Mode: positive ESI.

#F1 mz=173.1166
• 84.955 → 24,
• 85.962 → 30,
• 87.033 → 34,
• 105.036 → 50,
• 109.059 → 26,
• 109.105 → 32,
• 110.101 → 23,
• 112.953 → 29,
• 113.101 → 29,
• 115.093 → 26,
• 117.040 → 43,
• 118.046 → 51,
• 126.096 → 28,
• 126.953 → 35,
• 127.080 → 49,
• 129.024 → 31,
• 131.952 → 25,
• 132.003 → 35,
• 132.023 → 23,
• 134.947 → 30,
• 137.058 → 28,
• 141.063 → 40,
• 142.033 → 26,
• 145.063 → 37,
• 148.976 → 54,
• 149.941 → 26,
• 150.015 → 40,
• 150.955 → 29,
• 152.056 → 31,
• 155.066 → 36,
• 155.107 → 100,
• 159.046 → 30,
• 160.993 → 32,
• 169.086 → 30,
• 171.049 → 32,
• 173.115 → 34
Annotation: Tentative composition C9H17O3+. A better scan would help confirm this. Much of the strong signal is not assigned to this ion. RT 1.4 min.

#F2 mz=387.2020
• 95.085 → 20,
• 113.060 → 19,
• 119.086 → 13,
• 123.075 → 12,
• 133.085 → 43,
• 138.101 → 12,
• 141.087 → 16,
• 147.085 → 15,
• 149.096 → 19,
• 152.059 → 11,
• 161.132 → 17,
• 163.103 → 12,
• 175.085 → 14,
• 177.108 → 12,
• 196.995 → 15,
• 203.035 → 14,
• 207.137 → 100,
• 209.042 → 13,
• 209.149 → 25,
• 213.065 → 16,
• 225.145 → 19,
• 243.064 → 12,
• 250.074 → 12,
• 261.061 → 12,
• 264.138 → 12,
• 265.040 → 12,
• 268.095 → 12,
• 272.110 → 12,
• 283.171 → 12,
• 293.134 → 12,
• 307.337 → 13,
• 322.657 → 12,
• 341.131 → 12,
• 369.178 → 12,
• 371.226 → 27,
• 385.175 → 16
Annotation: Tentative composition C19H31O8+. Much of the strong signal is not assigned to this ion. RT 2.5 min.

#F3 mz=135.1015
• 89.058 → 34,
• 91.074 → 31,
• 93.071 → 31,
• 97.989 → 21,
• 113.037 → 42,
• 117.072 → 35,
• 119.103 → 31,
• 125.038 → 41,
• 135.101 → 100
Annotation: Composition C6H15O3+; not identified further. A better scan would help confirm this. RT 1.9 min.

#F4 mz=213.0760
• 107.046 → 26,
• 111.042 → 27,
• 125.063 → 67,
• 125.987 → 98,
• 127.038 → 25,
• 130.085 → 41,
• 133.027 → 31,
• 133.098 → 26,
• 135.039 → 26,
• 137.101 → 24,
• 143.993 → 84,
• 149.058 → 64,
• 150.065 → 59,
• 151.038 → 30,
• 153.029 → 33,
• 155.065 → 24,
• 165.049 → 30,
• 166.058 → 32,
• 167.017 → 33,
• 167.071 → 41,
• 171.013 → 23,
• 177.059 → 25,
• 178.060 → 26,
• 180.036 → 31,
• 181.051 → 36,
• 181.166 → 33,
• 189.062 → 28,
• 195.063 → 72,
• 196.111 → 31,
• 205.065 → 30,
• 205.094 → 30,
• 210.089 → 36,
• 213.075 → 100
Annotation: Tentative composition C10H13O5+. Much of the strong signal is not assigned to this ion. RT 1.7 min.

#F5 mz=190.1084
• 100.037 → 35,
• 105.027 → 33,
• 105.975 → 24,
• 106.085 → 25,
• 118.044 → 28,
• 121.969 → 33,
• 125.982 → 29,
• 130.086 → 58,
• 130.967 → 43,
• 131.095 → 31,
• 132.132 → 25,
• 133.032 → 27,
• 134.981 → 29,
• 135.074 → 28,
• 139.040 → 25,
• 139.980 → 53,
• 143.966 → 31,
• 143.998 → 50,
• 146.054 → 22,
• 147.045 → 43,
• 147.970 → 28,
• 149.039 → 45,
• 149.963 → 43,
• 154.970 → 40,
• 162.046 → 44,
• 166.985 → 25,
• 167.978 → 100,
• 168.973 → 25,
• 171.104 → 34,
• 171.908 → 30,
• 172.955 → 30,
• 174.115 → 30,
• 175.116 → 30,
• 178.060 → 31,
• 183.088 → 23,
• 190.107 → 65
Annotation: Composition C8H16NO4+; not identified further. A better scan would help confirm this. Much of the strong signal is not assigned to this ion. RT 1.8 min.

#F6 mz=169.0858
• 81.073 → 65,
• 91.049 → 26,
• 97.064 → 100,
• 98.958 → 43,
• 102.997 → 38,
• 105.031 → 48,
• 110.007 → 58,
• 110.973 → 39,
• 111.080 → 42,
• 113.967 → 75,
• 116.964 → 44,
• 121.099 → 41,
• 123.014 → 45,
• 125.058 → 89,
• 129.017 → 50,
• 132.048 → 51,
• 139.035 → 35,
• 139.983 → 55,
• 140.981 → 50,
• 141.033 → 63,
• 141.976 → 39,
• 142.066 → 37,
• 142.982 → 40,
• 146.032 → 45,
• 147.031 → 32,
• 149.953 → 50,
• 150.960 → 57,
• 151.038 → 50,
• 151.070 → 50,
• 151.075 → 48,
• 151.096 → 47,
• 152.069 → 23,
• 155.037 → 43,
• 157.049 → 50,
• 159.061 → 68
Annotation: Tentative composition C9H13O3+. Much of the strong signal is not assigned to this ion. RT 1.3 min.

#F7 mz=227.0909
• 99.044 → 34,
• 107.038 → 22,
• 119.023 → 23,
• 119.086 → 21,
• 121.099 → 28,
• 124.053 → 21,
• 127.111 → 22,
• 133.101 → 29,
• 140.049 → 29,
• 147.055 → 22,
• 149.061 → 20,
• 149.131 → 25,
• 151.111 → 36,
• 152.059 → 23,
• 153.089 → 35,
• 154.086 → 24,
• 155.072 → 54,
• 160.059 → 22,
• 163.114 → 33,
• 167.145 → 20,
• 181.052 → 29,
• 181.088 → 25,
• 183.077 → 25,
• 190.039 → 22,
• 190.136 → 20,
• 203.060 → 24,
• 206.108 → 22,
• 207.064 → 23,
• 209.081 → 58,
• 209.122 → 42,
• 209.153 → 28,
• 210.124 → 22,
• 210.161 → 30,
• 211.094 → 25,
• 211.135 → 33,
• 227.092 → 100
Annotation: Composition C11H15O5+; not identified further. A better scan would help confirm this. Much of the strong signal is not assigned to this ion. RT 2.4 min.

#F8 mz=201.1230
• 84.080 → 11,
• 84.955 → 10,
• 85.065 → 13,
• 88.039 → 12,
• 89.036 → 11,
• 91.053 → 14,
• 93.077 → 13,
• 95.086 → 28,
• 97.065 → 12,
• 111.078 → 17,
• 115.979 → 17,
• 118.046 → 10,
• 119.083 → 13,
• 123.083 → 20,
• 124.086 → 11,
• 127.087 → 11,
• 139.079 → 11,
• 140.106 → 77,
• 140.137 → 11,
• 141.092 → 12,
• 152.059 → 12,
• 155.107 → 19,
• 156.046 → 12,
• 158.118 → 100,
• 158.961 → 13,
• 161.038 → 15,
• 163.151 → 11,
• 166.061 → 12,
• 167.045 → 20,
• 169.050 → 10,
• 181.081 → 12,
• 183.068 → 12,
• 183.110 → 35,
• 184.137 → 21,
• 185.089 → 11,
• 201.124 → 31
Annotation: Tentative composition C9H17N2O3+. RT 2.3 min.

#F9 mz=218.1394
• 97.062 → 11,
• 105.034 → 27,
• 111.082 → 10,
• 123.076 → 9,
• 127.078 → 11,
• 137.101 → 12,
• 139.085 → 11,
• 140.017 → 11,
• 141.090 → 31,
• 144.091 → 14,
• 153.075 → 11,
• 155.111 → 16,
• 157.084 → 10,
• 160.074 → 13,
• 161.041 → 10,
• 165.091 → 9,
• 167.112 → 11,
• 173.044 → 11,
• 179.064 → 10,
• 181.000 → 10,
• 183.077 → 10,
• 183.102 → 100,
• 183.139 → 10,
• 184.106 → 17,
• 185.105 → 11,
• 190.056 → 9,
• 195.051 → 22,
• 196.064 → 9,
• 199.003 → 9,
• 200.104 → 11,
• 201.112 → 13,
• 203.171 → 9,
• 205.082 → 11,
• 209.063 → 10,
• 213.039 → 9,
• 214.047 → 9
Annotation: Composition C10H20NO4+; not identified further. RT 2.1 min.

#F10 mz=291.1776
• 84.968 → 9,
• 89.062 → 10,
• 100.980 → 8,
• 107.897 → 7,
• 108.083 → 10,
• 123.049 → 10,
• 139.041 → 17,
• 143.109 → 8,
• 151.038 → 11,
• 157.032 → 8,
• 157.083 → 100 "C6H14NaO3+",
• 157.114 → 18,
• 157.131 → 8,
• 158.097 → 8,
• 158.996 → 8,
• 163.035 → 8,
• 165.059 → 10,
• 170.073 → 10,
• 199.020 → 9,
• 201.085 → 8,
• 206.083 → 10,
• 207.066 → 10,
• 214.082 → 9,
• 217.072 → 9,
• 218.042 → 8,
• 219.056 → 10,
• 227.062 → 10,
• 228.084 → 9,
• 239.092 → 8,
• 247.030 → 7,
• 251.044 → 9,
• 256.064 → 9,
• 267.065 → 8,
• 271.114 → 10,
• 275.037 → 8,
• 279.041 → 7
Annotation: Likely 2-(2-Ethoxyethoxy)ethanol, CCOCCOCCO (C6H14O3, [2M+Na]+). Likely class: Organooxygen compounds. This ion alone may not settle the call. RT 1.6 min.

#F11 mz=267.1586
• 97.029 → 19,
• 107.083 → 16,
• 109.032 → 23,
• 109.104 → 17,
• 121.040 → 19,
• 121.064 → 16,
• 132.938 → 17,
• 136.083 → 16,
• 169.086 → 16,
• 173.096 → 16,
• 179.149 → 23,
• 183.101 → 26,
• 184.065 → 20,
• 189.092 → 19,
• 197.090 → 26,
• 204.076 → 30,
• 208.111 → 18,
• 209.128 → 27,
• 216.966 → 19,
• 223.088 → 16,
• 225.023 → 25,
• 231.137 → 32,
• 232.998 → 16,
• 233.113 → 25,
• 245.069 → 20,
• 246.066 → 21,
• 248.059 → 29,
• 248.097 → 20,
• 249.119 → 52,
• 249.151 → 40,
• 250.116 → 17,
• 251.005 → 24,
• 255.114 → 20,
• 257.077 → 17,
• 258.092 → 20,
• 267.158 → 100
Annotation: Tentative composition C15H23O4+. Much of the strong signal is not assigned to this ion. RT 2.5 min.

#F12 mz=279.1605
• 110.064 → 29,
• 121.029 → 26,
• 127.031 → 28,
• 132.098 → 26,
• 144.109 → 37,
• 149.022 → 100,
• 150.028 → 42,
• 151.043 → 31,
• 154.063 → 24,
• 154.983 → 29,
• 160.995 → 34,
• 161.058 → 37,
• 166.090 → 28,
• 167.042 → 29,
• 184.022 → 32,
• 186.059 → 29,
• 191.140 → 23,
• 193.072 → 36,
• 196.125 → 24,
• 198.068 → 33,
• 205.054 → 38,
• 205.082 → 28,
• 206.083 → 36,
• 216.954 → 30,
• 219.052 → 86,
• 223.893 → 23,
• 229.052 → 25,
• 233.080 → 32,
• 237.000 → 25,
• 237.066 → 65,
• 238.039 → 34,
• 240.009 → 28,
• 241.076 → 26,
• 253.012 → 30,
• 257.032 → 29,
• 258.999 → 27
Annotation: Tentative composition C16H23O4+. Much of the strong signal is not assigned to this ion. RT 1.1 min.

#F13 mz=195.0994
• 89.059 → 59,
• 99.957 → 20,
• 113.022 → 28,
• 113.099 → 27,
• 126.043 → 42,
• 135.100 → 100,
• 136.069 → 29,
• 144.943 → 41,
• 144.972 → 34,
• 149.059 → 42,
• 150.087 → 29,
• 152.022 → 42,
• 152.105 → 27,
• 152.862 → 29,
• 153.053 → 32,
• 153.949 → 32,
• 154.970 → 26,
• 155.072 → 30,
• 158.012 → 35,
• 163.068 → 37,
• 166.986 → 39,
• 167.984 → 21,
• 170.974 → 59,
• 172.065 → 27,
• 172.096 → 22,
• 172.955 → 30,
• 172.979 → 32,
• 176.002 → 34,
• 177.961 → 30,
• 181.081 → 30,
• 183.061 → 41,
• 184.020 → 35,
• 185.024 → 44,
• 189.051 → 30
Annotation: Tentative composition C9H16NaO3+. This ion alone may not settle the call. Much of the strong signal is not assigned to this ion. RT 1.2 min.

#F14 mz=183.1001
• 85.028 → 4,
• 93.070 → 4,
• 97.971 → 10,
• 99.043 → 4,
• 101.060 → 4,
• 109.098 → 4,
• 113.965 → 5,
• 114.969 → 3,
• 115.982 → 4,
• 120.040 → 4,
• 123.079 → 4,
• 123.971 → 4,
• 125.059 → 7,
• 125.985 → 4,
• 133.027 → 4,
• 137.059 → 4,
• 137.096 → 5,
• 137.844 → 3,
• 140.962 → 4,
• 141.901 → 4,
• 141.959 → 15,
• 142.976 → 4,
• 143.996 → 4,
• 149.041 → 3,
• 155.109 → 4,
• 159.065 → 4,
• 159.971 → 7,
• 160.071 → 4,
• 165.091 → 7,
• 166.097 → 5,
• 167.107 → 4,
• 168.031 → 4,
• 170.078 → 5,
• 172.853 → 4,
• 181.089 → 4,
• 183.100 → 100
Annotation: Precursor loses C2H6O to 137.059, C2H4O2 to 123.079, C2H2O3 to 109.098. Small ions: 93.070 C7H9+. Formula: undetermined. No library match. RT 1.6 min.

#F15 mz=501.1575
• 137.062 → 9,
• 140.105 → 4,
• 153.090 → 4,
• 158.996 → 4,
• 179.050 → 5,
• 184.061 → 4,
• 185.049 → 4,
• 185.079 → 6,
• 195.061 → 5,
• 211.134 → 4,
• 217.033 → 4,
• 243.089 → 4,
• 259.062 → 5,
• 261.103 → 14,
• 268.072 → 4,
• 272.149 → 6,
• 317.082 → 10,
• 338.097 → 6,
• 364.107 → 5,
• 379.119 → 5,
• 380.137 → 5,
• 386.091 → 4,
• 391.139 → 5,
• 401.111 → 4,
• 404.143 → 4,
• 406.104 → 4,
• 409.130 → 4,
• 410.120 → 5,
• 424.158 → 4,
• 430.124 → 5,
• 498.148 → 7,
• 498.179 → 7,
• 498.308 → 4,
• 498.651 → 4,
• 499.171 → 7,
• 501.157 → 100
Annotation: Tentative composition C20H30NaO13+. This ion alone may not settle the call. RT 2.3 min.

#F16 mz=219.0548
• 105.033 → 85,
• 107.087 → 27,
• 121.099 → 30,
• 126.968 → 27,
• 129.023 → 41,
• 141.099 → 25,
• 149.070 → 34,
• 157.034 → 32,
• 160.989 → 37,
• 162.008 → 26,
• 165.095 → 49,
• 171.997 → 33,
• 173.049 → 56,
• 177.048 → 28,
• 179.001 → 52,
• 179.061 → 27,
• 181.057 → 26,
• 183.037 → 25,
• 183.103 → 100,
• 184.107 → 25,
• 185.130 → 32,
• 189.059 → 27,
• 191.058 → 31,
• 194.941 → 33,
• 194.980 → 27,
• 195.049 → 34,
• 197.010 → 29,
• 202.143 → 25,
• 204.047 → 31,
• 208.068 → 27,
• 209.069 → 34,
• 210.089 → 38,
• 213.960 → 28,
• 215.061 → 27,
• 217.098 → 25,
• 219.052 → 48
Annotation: Precursor loses CO to 191.058, CH2O2 to 173.049. Formula: undetermined. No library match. RT 1.6 min.

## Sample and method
Source: Homo sapiens
Acquired on: maXis (Bruker Daltonics maXis series)
Preparation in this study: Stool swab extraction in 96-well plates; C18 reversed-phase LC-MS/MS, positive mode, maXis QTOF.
Material: human stool
Project: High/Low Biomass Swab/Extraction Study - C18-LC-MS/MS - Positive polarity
Keywords: HighBiomass, LowBiomass
MassIVE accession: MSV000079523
